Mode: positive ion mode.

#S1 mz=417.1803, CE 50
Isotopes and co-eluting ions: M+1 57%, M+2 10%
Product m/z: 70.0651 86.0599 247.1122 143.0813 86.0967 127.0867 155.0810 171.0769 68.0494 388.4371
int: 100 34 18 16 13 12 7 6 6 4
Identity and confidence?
Tentative formulas, best first: C25H25N2O4+ (82% of fragment height). If right, neutral C25H24N2O4, [M+H]+. Under C25H25N2O4+: fragments: 247.1122 C18H15O+, 171.0769 C7H11N2O3+, 155.0810 C7H11N2O2+, 143.0813 C6H11N2O2+, 127.0867 C6H11N2O+, 86.0967 C5H12N+, 86.0599 C4H8NO+, 70.0651 C4H8N+, 68.0494 C4H6N+. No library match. Retention time: 7.1 min.

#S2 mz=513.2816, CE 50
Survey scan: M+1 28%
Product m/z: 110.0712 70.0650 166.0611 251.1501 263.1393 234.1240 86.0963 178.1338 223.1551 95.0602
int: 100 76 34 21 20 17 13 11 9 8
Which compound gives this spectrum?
Tentatively Angiotensin I/II (5-8), CCC(C)C(N)C(=O)NC(Cc1cnc[nH]1)C(=O)N1CCCC1C(=O)NC(Cc1ccccc1)C(=O)O or a related isomer (C26H36N6O5, [M+H]+). Class: Polypeptides. Confidence 0.55. Retention time: 7.2 min.
Annotated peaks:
  70.0650: C4H8N+
  86.0963: C5H12N+
  95.0602: C5H7N2+
  110.0712: C5H8N3+
  166.0611: C7H8N3O2+
  178.1338: C10H16N3+
  223.1551: C11H19N4O+
  234.1240: C12H16N3O2+
  251.1501: C12H19N4O2+
  263.1393: C14H19N2O3+
Ranked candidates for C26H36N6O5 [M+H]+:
  Angiotensin I/II (5-8), CCC(C)C(N)C(=O)NC(Cc1cnc[nH]1)C(=O)N1CCCC1C(=O)NC(Cc1ccccc1)C(=O)O: 0.55
  CC(C)CC(N)C(=O)NC(Cc1cnc[nH]1)C(=O)N1CCCC1C(=O)NC(Cc1ccccc1)C(=O)O (in silico): 0.05
  other: 0.40

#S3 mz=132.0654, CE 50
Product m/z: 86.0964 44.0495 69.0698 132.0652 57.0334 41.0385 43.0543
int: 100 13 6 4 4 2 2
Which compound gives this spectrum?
The ion is C5H10NO3+. Much of the strong signal is not assigned to this ion. The spectrum may be mixed. Retention time: 7.2 min.

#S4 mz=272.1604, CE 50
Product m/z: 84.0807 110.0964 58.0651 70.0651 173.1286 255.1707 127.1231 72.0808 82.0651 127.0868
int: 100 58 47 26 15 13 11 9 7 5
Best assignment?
Likely formula C12H21N3O4 ([M+H]+, ion C12H22N3O4+). A better scan would help confirm this. Confidence 0.92. The spectrum may be mixed. Retention time: 7.2 min.
Annotated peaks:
  58.0651: C3H8N+
  70.0651: C4H8N+
  72.0808: C4H10N+
  82.0651: C5H8N+
  84.0807: C5H10N+
  110.0964: C7H12N+
  127.0868: C6H11N2O+
  127.1231: C7H15N2+
  173.1286: C8H17N2O2+ (C4H5NO2 lost)
Ranked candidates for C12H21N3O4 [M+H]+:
  Pro-Val-Gly, CC(C)C(NC(=O)C1CCCN1)C(=O)NCC(=O)O: 0.33
  other: 0.67

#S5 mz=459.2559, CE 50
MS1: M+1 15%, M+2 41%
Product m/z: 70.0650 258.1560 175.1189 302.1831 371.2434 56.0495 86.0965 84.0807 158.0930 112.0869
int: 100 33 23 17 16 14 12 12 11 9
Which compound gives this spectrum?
Tentative composition C19H35N6O7+. The call may need more than this one scan. Confidence 0.73. Retention time: 7.1 min.
Annotated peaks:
  56.0495: C3H6N+
  70.0650: C4H8N+
  84.0807: C5H10N+
  86.0965: C5H12N+
  112.0869: C5H10N3+
  158.0930: C6H12N3O2+
  175.1189: C6H15N4O2+
  258.1560: C10H20N5O3+

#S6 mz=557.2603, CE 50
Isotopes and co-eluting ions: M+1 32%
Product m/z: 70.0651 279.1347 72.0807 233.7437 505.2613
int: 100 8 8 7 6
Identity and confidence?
Tentative composition C28H37N4O8+. A better scan would help confirm this. Confidence 0.81. Retention time: 7.2 min.
Annotated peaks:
  70.0651: C4H8N+
  72.0807: C4H10N+
  279.1347: C14H19N2O4+
Ranked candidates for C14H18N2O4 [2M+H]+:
  prolyltyrosine, O=C(O)C(Cc1ccc(O)cc1)NC(=O)C1CCCN1: 0.30
  tyrosyl-proline, NC(Cc1ccc(O)cc1)C(=O)N1CCCC1C(=O)O: 0.03
  other: 0.67

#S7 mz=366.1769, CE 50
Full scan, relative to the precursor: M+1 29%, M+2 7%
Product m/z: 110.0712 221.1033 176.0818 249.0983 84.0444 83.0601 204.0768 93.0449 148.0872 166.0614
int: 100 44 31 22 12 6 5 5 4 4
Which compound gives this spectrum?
Tentatively CC(C)C(NC(=O)C(Cc1cnc[nH]1)NC(=O)C(N)CCC(=O)O)C(=O)O or a related isomer (C16H25N5O6, [M+H-H2O]+). Class: Polypeptides. Confidence 0.50. Retention time: 7.0 min.
Annotated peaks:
  83.0601: C4H7N2+
  84.0444: C4H6NO+
  93.0449: C5H5N2+
  110.0712: C5H8N3+
  148.0872: C8H10N3+
  176.0818: C9H10N3O+
  204.0768: C10H10N3O2+
  221.1033: C10H13N4O2+
  249.0983: C11H13N4O3+
Ranked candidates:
  CC(C)C(NC(=O)C(Cc1cnc[nH]1)NC(=O)C1CCC(=O)N1)C(=O)O as [M+H]+ (in silico): 0.13
  CC(C)C(NC(=O)C(Cc1cnc[nH]1)NC(=O)C(N)CCC(=O)O)C(=O)O as [M+H-H2O]+: 0.12
  other: 0.75

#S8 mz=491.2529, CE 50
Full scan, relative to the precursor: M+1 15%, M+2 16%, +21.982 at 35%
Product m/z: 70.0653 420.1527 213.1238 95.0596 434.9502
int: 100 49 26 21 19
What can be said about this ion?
Tentative composition C21H37N4O9+. What was isolated is the M+2 isotope of that ion. Confidence 0.72. Retention time: 7.1 min.

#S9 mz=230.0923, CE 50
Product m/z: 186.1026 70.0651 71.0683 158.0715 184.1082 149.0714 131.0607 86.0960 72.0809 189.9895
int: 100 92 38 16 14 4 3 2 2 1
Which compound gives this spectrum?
Tentative composition C12H12N3O2+. Confidence 0.55. The spectrum may be mixed. Retention time: 7.2 min.
Annotated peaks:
  70.0651: C4H8N+
  158.0715: C9H8N3+ (C3H4O2 lost)
  186.1026: C11H12N3+ (CO2 lost)

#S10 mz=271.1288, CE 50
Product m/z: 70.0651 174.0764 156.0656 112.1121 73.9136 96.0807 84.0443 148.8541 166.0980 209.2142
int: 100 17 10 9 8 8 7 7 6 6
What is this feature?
Likely formula C12H18N2O5 ([M+H]+, ion C12H19N2O5+). Class: Carboxylic acids and derivatives. Confidence 0.75. Retention time: 7.0 min.
Annotated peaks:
  70.0651: C4H8N+
  84.0443: C4H6NO+
  96.0807: C6H10N+
  112.1121: C7H14N+
  156.0656: C7H10NO3+
  174.0764: C7H12NO4+ (C5H7NO lost)

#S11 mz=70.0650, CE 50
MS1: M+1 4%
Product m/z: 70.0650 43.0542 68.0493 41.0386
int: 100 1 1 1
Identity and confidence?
The ion is C4H8N+. Confidence 0.99. Retention time: 7.2 min.
Annotated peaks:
  41.0386: C3H5+ (CH3N lost)
  43.0542: C3H7+ (HCN lost)
  70.0650: precursor

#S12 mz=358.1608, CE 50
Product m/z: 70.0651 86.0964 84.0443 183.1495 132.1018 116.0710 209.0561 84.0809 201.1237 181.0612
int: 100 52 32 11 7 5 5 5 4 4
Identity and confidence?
Likely formula C15H23N3O7 ([M+H]+, ion C15H24N3O7+). A better scan would help confirm this. Confidence 0.74. The spectrum may be mixed. Retention time: 7.2 min.
Annotated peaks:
  70.0651: C4H8N+
  84.0443: C4H6NO+
  84.0809: C5H10N+
  86.0964: C5H12N+
  116.0710: C5H10NO2+
  132.1018: C6H14NO2+
  183.1495: C10H19N2O+
  201.1237: C9H17N2O3+
  209.0561: C9H9N2O4+

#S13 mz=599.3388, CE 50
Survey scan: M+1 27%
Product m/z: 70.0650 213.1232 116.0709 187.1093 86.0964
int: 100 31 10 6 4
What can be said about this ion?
Fragments with one fitting formula: 116.0709 C5H10NO2+, 70.0650 C4H8N+. Commonly read as 70.0650 (proline immonium), though other structures fit. No confident formula. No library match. Retention time: 7.1 min.

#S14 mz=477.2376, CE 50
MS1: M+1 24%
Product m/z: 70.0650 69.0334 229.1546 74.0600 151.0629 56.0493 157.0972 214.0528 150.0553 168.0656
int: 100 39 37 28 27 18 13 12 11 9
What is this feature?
Likely formula C20H36N4O7S ([M+H]+, ion C20H37N4O7S+). Class: Polypeptides. A better scan would help confirm this. Confidence 0.91. Retention time: 7.1 min.
Annotated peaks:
  56.0493: C3H6N+
  69.0334: C4H5O+
  70.0650: C4H8N+
  74.0600: C3H8NO+
  150.0553: C8H8NO2+
  151.0629: C8H9NO2+•
  157.0972: C7H13N2O2+
  168.0656: C8H10NO3+
  214.0528: C9H12NO3S+
  229.1546: C11H21N2O3+

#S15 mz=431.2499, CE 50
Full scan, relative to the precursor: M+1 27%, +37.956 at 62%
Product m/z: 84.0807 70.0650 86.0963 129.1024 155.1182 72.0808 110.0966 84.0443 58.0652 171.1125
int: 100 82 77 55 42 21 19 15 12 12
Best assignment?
Tentative composition C19H35N4O7+. Confidence 0.57. Retention time: 7.1 min.
Annotated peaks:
  58.0652: C3H8N+
  70.0650: C4H8N+
  72.0808: C4H10N+
  84.0443: C4H6NO+
  84.0807: C5H10N+
  86.0963: C5H12N+
  110.0966: C7H12N+
  129.1024: C6H13N2O+
  155.1182: C8H15N2O+
  171.1125: C8H15N2O2+

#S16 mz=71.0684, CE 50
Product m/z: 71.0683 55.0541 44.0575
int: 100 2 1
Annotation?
The ion is C4H8N+. What was isolated is the M+1 isotope of that ion. Retention time: 7.1 min.

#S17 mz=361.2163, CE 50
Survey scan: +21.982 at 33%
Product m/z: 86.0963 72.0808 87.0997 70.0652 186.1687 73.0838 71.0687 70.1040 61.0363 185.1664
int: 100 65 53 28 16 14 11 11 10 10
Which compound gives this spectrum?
Tentative composition C16H30N3O6+. What was isolated is the M+1 isotope of that ion. Confidence 0.89. Retention time: 7.0 min.

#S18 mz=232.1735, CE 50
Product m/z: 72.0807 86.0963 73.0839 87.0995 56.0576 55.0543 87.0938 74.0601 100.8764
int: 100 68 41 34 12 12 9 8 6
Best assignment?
Tentatively ValylIsoleucine, CCC(C)C(NC(=O)C(N)C(C)C)C(=O)O or a related isomer (C11H22N2O3, [M+H]+). Class: Carboxylic acids and derivatives. What was isolated is the M+1 isotope of that ion. Confidence 0.51. Retention time: 7.1 min.

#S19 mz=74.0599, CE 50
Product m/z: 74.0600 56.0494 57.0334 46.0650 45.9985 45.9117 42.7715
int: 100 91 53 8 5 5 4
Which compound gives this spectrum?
Likely formula C3H7NO ([M+H]+, ion C3H8NO+). Confidence 0.89. Retention time: 7.1 min.
Annotated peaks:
  46.0650: C2H8N+ (CO lost)
  56.0494: C3H6N+ (H2O lost)
  57.0334: C3H5O+ (NH3 lost)
  74.0600: precursor
Ranked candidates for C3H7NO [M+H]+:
  Aminoacetone, CC(=O)CN: 0.39
  Propanamide, CCC(N)=O: 0.09
  2-aminoprop-2-en-1-ol, C=C(N)CO: 0.03
  other: 0.49

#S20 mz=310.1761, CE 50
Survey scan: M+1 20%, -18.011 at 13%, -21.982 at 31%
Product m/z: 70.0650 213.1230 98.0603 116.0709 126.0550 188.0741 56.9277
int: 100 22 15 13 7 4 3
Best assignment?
Likely Pro-Pro-Pro, O=C(O)C1CCCN1C(=O)C1CCCN1C(=O)C1CCCN1 or a close isomer (C15H23N3O4, [M+H]+). Class: Polypeptides. Confidence 0.79. Retention time: 7.1 min.
Annotated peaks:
  70.0650: C4H8N+
  98.0603: C5H8NO+
  116.0709: C5H10NO2+
  126.0550: C6H8NO2+
  213.1230: C10H17N2O3+ (C5H7NO lost)
Ranked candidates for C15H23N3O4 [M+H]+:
  Pro-Pro-Pro, O=C(O)C1CCCN1C(=O)C1CCCN1C(=O)C1CCCN1: 0.79
  other: 0.21

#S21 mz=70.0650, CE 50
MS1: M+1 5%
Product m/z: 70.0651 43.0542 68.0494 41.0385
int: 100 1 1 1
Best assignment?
The ion is C4H8N+. Confidence 0.99. Retention time: 7.0 min.
Annotated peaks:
  41.0385: C3H5+ (CH3N lost)
  43.0542: C3H7+ (HCN lost)
  70.0651: precursor

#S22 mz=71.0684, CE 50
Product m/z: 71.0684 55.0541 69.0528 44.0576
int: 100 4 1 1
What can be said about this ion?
The ion is C4H8N+. What was isolated is the M+1 isotope of that ion. Retention time: 7.2 min.

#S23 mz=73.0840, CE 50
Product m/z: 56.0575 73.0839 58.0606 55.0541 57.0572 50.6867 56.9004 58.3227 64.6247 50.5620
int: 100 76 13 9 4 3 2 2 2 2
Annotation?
The ion is C4H10N+. What was isolated is the M+1 isotope of that ion. Retention time: 7.0 min.

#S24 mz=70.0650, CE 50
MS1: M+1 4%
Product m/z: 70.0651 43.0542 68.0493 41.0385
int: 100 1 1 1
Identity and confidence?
The ion is C4H8N+. Confidence 0.99. Retention time: 7.1 min.
Annotated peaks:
  41.0385: C3H5+ (CH3N lost)
  43.0542: C3H7+ (HCN lost)
  70.0651: precursor

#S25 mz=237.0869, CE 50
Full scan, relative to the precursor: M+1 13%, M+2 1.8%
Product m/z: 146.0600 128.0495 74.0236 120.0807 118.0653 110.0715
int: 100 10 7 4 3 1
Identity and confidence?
Tentatively 3-(3-hydroxy-2-oxo-2,3-dihydro-1H-indol-3-yl)-alanine, NC(CC1(O)C(=O)Nc2ccccc21)C(=O)O or a related isomer (C11H12N2O4, [M+H]+). Confidence 0.51. Retention time: 7.1 min.
Annotated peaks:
  74.0236: C2H4NO2+
  128.0495: C9H6N+
  146.0600: C9H8NO+ (C2H5NO3 lost)
Ranked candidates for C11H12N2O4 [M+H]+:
  3-(3-hydroxy-2-oxo-2,3-dihydro-1H-indol-3-yl)-alanine, NC(CC1(O)C(=O)Nc2ccccc21)C(=O)O: 0.40
  other: 0.60

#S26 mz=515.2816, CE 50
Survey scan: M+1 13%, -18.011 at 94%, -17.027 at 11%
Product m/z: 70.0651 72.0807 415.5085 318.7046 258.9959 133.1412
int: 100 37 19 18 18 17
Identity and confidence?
Tentative composition C22H39N6O8+. Another ion of the same compound would help confirm this. Confidence 0.78. Retention time: 7.0 min.
Annotated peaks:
  70.0651: C4H8N+
  72.0807: C4H10N+

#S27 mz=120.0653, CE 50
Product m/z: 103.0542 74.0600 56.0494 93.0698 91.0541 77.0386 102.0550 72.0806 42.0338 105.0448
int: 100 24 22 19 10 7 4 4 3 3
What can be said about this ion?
The ion is C4H10NO3+. The spectrum may be mixed. Retention time: 7.1 min.

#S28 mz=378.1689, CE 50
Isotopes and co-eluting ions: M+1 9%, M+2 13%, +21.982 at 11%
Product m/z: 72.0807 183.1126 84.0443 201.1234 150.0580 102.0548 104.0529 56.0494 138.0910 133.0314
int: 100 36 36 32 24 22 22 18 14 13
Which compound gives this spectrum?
Tentatively Glu-Val-Met, CSCCC(NC(=O)C(NC(=O)C(N)CCC(=O)O)C(C)C)C(=O)O or a related isomer (C15H27N3O6S, [M+H]+). Confidence 0.52. Retention time: 7.1 min.
Annotated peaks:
  56.0494: C3H6N+
  72.0807: C4H10N+
  84.0443: C4H6NO+
  102.0548: C4H8NO2+
  104.0529: C4H10NS+
  133.0314: C5H9O2S+
  138.0910: C8H12NO+
  150.0580: C5H12NO2S+
  183.1126: C9H15N2O2+
  201.1234: C9H17N2O3+
Ranked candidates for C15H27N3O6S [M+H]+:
  Glu-Val-Met, CSCCC(NC(=O)C(NC(=O)C(N)CCC(=O)O)C(C)C)C(=O)O: 0.52
  other: 0.48

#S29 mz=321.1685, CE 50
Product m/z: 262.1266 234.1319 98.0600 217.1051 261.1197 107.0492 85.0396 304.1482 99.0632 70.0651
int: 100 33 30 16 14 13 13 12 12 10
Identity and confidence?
Likely magnesium adduct ion: MgC12H29N2O4S+. Confidence 0.57. The spectrum may be mixed. Retention time: 7.2 min.

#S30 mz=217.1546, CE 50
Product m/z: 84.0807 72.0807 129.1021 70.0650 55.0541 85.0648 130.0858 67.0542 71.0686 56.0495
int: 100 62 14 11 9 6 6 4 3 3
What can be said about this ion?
Likely formula C10H20N2O3 ([M+H]+, ion C10H21N2O3+). Confidence 0.83. The spectrum may be mixed. Retention time: 7.1 min.
Annotated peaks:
  55.0541: C4H7+
  70.0650: C4H8N+
  72.0807: C4H10N+
  84.0807: C5H10N+
  85.0648: C5H9O+
  129.1021: C6H13N2O+ (C4H8O2 lost)
  130.0858: C6H12NO2+ (C4H9NO lost)
Ranked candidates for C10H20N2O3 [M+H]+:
  Valylvaline, CC(C)C(N)C(=O)NC(C(=O)O)C(C)C: 0.12
  other: 0.88

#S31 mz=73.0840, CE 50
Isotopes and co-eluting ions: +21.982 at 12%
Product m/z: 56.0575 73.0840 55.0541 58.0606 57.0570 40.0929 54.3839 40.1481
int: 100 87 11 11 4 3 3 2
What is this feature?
The ion is C4H10N+. What was isolated is the M+1 isotope of that ion. Retention time: 7.1 min.

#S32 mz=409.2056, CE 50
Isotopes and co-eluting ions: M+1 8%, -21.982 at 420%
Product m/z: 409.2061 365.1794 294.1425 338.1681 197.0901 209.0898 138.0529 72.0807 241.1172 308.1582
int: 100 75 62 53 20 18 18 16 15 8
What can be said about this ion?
Likely formula C17H30N4O6 ([M+Na]+, ion C17H30N4NaO6+). Confidence 0.90. Retention time: 7.0 min.
Annotated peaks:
  72.0807: C4H10N+
  138.0529: C5H9NNaO2+
  197.0901: C7H14N2NaO3+
  209.0898: C8H14N2NaO3+
  241.1172: C11H17N2O4+
  294.1425: C12H21N3NaO4+
  308.1582: C13H23N3NaO4+
  338.1681: C14H25N3NaO5+ (C3H5NO lost)
  365.1794: C15H26N4NaO5+ (C2H4O lost)
  409.2061: precursor
Ranked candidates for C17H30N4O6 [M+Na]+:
  CC(NC(=O)C1CCCN1C(=O)C(NC(=O)C(N)C(C)O)C(C)C)C(=O)O (in silico): 0.19
  CC(C)C(NC(=O)C(N)C(C)O)C(=O)N1CCCC1C(=O)N(C)CC(=O)O: 0.08
  other: 0.73

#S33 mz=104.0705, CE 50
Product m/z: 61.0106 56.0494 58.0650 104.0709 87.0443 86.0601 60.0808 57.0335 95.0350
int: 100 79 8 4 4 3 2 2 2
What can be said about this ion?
Likely formula C4H9NO2 ([M+H]+, ion C4H10NO2+). Much of the strong signal is not assigned to this ion. The spectrum may be mixed. Retention time: 7.2 min.

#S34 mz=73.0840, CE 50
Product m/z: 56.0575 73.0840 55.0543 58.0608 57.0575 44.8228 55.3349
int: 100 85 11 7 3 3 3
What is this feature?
The ion is C4H10N+. What was isolated is the M+1 isotope of that ion. Retention time: 7.2 min.

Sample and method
Source: Escherichia coli
Instrument: Thermo Orbitrap Exploris 240
Time: 2 h
Dose: 4x MIC
Material: culture supernatant
Strain: clinical isolate
Study: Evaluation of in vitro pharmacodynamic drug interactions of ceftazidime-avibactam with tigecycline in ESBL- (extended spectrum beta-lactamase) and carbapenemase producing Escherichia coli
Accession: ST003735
